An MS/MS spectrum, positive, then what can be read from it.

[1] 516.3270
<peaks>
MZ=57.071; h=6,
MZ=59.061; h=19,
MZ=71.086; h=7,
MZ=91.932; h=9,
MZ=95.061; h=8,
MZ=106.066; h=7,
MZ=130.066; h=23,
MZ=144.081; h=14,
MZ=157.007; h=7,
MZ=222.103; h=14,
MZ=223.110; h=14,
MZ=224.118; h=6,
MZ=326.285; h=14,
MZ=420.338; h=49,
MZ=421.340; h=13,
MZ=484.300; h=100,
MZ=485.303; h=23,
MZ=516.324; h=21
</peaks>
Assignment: Low-mass fragments fit 144.081 C10H10N+, 130.066 C9H8N+, 106.066 C7H8N+, 95.061 C5H7N2+, 71.086 C5H11+, 59.061 C2H7N2+, 57.071 C4H9+. Commonly read as 130.066 (indole methylene), though other structures fit. tR 5.6 min.

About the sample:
Species: Homo sapiens
Acquired on: Q-Exactive
Preparation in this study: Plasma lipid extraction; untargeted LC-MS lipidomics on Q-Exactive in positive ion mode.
Clinical group: early-stage lung cancer
Material: plasma
Method: positive mode LC-MS, Q-Exactive
Title: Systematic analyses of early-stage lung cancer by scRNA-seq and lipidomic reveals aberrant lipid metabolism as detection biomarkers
